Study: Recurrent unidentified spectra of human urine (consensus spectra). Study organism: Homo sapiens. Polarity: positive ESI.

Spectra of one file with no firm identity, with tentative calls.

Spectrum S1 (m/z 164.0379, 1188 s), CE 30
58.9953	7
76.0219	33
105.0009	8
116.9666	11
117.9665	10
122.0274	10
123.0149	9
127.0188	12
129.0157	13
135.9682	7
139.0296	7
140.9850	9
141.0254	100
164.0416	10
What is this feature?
C5H10NO3S+; most likely C5H9NO3S as [M+H]+. No structure assigned. Some main peaks are unassigned, so the spectrum may be mixed.

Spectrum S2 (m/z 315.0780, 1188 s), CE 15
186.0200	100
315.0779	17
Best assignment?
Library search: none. Candidate ion formulas, none certain: C16H12FN2O4+, score 0.09.

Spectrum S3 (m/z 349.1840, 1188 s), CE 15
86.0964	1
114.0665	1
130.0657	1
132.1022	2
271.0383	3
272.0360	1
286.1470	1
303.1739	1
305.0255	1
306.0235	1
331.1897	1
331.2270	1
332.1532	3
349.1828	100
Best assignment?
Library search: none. Formula: undetermined. Low-mass fragments fit 132.1022 C6H14NO2+, 130.0657 C9H8N+, 114.0665 C4H8N3O+, 86.0964 C5H12N+.

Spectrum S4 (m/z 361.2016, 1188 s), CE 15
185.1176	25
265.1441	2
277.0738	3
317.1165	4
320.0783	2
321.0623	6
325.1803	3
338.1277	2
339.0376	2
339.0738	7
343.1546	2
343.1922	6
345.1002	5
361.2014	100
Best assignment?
C21H29O5+; most likely C21H28O5 as [M+H]+. No structure assigned.

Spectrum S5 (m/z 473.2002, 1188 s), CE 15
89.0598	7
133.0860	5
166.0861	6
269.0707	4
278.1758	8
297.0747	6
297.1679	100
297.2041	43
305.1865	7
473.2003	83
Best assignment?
C20H34NaO11+; most likely C20H34O11 as [M+Na]+. No structure assigned. Confidence 0.77.
Peaks: 89.0598: C4H9O2+; 133.0860: C6H13O3+; 297.1679: C14H26NaO5+; 297.2041: C15H30NaO4+; 473.2003: C20H34NaO11+ (precursor)

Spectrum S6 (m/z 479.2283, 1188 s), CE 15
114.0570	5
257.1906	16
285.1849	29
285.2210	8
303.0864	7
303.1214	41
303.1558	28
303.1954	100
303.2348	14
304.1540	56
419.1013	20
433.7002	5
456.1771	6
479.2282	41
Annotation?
Composition C25H35O9+; not identified further. This scan alone may not settle the call.

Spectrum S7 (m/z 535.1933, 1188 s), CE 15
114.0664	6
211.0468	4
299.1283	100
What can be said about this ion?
Ion formula probably C25H36KO10+. This ion alone may not settle the call. Confidence 0.80.
Peaks: 299.1283: C18H19O4+

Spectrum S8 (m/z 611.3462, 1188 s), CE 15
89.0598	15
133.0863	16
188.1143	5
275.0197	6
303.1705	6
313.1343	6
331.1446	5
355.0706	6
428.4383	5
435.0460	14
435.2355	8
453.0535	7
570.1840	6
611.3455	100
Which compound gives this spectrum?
Ion formula probably C33H47N4O7+. This scan alone may not settle the call.

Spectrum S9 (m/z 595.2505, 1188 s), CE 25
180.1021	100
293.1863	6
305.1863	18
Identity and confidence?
Ion formula probably C28H39N2O12+. Confidence 0.57.
Peaks: 180.1021: C10H14NO2+; 293.1863: C16H25N2O3+; 305.1863: C17H25N2O3+

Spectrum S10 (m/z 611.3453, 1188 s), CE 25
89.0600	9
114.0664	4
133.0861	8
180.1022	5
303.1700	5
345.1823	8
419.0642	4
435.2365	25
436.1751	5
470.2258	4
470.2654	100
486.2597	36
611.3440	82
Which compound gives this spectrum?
C33H47N4O7+; most likely C33H46N4O7 as [M+H]+. No structure assigned. Class: Tetrapyrroles and derivatives. This scan alone may not settle the call. Confidence 0.82.
Peaks: 114.0664: C4H8N3O+; 180.1022: C10H14NO2+; 303.1700: C17H23N2O3+; 345.1823: C19H25N2O4+; 435.2365: C22H33N3O6+•; 470.2654: C26H36N3O5+; 486.2597: C26H36N3O6+; 611.3440: C33H47N4O7+ (precursor)
Chance of each structure for C33H46N4O7 [M+H]+: 0.07 CCC1C(C=C2NC(Cc3[nH]c(CC4NC(=O)C(C(C)O)=C4C)c(C)c3CCC(=O)O)=C(CCC(=O)O)C2C)NC(=O)C1C; 0.05 CCC1C(CC2=NC(Cc3[nH]c(CC4NC(=O)C(CCO)=C4C)c(C)c3CCC(=O)O)C(CCC(=O)O)=C2C)NC(=O)C1C (in silico); 0.03 CCC1=C(C)C(Cc2[nH]c(Cc3[nH]c(CC4NC(=O)C(C)C4CCO)c(C)c3CCC(=O)O)c(CCC(=O)O)c2C)NC1=O (in silico); 0.85 other

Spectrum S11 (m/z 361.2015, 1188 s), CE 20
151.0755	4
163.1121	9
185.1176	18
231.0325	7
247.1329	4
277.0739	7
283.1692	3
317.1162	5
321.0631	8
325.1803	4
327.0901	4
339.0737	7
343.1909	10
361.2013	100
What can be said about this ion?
C21H29O5+; most likely C21H28O5 as [M+H]+. No structure assigned. Confidence 0.88.
Peaks: 151.0755: C9H11O2+; 163.1121: C11H15O+; 185.1176: C10H17O3+; 247.1329: C15H19O3+; 283.1692: C19H23O2+ (C2H6O3 lost); 325.1803: C21H25O3+ (2 H2O lost); 343.1909: C21H27O4+ (H2O lost); 361.2013: C21H29O5+ (precursor)
Chance of each structure: 0.32 Cortisone, CC12CCC(=O)C=C1CCC1C2C(=O)CC2(C)C1CCC2(O)C(=O)CO as [M+H]+; 0.11 CC(=O)C1(O)CCC2(O)C3CCC4=CC(=O)CCC4(C)C3C(=O)CC12C as [M+H]+; 0.08 6-beta-Hydroxycortisol, CC12CCC(=O)C=C1C(O)CC1C2C(O)CC2(C)C1CCC2(O)C(=O)CO as [M+H-H2O]+; 0.08 CC12C(=O)C=CCC1CCC1C2C(=O)CC2(C)C1CCC2(O)C(=O)CO as [M+H]+; 0.06 aldosterone hemiacetal, CC12CCC(=O)C=C1CCC1C2C2CC3(C(O)O2)C(C(=O)CO)CCC13 as [M+H]+; 0.35 other

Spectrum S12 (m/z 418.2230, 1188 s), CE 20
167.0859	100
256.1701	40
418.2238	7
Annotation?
Ion formula probably C23H32NO6+. Confidence 0.65.
Peaks: 167.0859: C13H11+; 256.1701: C17H22NO+; 418.2238: C23H32NO6+ (precursor)

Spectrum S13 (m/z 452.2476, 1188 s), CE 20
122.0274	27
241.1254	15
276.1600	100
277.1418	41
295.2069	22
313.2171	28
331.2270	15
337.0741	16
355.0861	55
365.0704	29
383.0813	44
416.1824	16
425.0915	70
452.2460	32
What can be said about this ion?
Ion formula probably C24H38NO5S+. This scan alone may not settle the call.

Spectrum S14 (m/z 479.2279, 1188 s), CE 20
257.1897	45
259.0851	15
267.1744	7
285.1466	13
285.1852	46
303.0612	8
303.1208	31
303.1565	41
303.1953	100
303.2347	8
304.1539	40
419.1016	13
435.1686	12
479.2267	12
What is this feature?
Ion formula probably C28H32NO6+. The selected precursor is its M+1 isotope peak. Confidence 0.83.

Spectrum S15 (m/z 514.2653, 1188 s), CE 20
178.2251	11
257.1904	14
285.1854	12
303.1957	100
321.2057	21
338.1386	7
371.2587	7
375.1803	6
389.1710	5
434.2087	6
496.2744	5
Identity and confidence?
C25H40NO10+; most likely C25H36O10 as [M+NH4]+. No structure assigned. Confidence 0.81.
Peaks: 257.1904: C18H25O+; 285.1854: C19H25O2+; 303.1957: C19H27O3+; 321.2057: C19H29O4+; 371.2587: C24H35O3+

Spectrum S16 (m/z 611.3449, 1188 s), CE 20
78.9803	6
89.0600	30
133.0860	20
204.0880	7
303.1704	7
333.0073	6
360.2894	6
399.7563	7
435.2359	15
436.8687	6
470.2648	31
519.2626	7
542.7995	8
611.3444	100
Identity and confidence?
C33H47N4O7+; most likely C33H46N4O7 as [M+H]+. No structure assigned. Class: Tetrapyrroles and derivatives. This scan alone may not settle the call. Confidence 0.82.
Peaks: 303.1704: C17H23N2O3+; 360.2894: C23H38NO2+; 435.2359: C22H33N3O6+•; 470.2648: C26H36N3O5+; 519.2626: C31H37NO6+•; 611.3444: C33H47N4O7+ (precursor)
Chance of each structure for C33H46N4O7 [M+H]+: 0.07 CCC1C(C=C2NC(Cc3[nH]c(CC4NC(=O)C(C(C)O)=C4C)c(C)c3CCC(=O)O)=C(CCC(=O)O)C2C)NC(=O)C1C; 0.05 CCC1C(CC2=NC(Cc3[nH]c(CC4NC(=O)C(CCO)=C4C)c(C)c3CCC(=O)O)C(CCC(=O)O)=C2C)NC(=O)C1C (in silico); 0.03 CCC1=C(C)C(Cc2[nH]c(Cc3[nH]c(CC4NC(=O)C(C)C4CCO)c(C)c3CCC(=O)O)c(CCC(=O)O)c2C)NC1=O (in silico); 0.85 other

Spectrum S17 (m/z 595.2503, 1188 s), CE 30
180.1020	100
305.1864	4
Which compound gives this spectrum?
Ion formula probably C28H39N2O12+. Confidence 0.57.
Peaks: 180.1020: C10H14NO2+; 305.1864: C17H25N2O3+

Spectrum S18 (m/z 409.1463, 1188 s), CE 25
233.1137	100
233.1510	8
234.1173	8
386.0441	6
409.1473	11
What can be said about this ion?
Ion formula probably C18H26NaO9+. This scan alone may not settle the call.

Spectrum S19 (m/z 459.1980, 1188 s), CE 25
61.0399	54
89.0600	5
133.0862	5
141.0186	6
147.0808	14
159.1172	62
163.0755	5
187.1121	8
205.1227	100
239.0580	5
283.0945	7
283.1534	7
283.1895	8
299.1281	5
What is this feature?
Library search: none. Formula: undetermined. Low-mass fragments fit 159.1172 C12H15+, 141.0186 C6H5O4+, 89.0600 C4H9O2+.

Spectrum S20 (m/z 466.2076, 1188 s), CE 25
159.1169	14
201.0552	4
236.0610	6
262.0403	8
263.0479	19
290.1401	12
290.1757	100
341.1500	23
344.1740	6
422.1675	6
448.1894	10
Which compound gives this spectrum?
Ion formula probably C23H32NO9+. Confidence 0.66.
Peaks: 159.1169: C12H15+; 201.0552: C12H9O3+; 290.1401: C16H20NO4+; 290.1757: C17H24NO3+

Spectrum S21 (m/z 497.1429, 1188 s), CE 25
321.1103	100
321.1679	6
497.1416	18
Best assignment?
Ion formula probably C24H26NaO10+. This scan alone may not settle the call. Confidence 0.77.
Peaks: 321.1103: C18H18NaO4+; 497.1416: C24H26NaO10+ (precursor)

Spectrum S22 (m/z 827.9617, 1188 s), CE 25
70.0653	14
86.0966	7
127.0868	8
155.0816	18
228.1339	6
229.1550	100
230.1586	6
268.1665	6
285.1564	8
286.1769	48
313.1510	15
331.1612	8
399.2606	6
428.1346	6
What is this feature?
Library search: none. Formula: undetermined. Low-mass fragments fit 155.0816 C7H11N2O2+, 127.0868 C6H11N2O+, 86.0966 C5H12N+, 70.0653 C4H8N+.

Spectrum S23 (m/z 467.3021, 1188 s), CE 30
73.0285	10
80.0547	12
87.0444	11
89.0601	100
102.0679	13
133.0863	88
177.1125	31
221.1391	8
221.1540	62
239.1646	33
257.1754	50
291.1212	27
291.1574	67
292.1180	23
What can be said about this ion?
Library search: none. Formula: undetermined. Low-mass fragments fit 133.0863 C6H13O3+, 89.0601 C4H9O2+, 87.0444 C4H7O2+, 73.0285 C3H5O2+.

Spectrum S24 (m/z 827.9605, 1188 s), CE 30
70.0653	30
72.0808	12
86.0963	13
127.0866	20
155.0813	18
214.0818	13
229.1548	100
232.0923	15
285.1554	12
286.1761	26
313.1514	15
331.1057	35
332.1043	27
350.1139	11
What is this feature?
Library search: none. Formula: undetermined. Low-mass fragments fit 155.0813 C7H11N2O2+, 127.0866 C6H11N2O+, 86.0963 C5H12N+, 72.0808 C4H10N+, 70.0653 C4H8N+.

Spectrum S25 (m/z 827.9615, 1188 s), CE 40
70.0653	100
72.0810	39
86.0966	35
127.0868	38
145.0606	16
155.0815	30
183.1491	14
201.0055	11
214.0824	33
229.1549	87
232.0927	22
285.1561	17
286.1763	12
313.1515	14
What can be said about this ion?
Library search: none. Formula: undetermined. Low-mass fragments fit 155.0815 C7H11N2O2+, 145.0606 C5H9N2O3+, 127.0868 C6H11N2O+, 86.0966 C5H12N+, 72.0810 C4H10N+, 70.0653 C4H8N+.

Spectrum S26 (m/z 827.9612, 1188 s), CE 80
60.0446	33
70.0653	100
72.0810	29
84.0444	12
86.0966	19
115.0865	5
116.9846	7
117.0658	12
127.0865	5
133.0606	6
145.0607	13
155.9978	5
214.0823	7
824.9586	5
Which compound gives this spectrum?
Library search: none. Formula: undetermined. Low-mass fragments fit 145.0607 C5H9N2O3+, 127.0865 C6H11N2O+, 117.0658 C4H9N2O2+, 115.0865 C5H11N2O+, 86.0966 C5H12N+, 84.0444 C4H6NO+, 72.0810 C4H10N+, 70.0653 C4H8N+, 60.0446 C2H6NO+.

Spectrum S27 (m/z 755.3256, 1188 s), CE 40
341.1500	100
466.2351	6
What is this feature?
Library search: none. Formula: undetermined.

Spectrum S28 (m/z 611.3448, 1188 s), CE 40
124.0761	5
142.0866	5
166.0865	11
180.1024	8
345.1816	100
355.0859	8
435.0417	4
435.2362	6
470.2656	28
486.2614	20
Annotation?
C33H47N4O7+; most likely C33H46N4O7 as [M+H]+. No structure assigned. Class: Tetrapyrroles and derivatives. Confidence 0.85.
Peaks: 124.0761: C7H10NO+; 142.0866: C7H12NO2+; 166.0865: C9H12NO2+; 180.1024: C10H14NO2+; 345.1816: C19H25N2O4+; 470.2656: C26H36N3O5+; 486.2614: C26H36N3O6+
Chance of each structure for C33H46N4O7 [M+H]+: 0.09 CCC1C(C=C2NC(Cc3[nH]c(CC4NC(=O)C(C(C)O)=C4C)c(C)c3CCC(=O)O)=C(CCC(=O)O)C2C)NC(=O)C1C; 0.07 CCC1C(CC2=NC(Cc3[nH]c(CC4NC(=O)C(CCO)=C4C)c(C)c3CCC(=O)O)C(CCC(=O)O)=C2C)NC(=O)C1C (in silico); 0.04 CCC1=C(C)C(Cc2[nH]c(Cc3[nH]c(CC4NC(=O)C(C)C4CCO)c(C)c3CCC(=O)O)c(CCC(=O)O)c2C)NC1=O (in silico); 0.80 other

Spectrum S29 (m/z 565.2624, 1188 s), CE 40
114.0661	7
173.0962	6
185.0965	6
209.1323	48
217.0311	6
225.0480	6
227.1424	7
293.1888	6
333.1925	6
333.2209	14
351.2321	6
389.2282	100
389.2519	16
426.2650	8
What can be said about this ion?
Ion formula probably C27H42NaO11+.
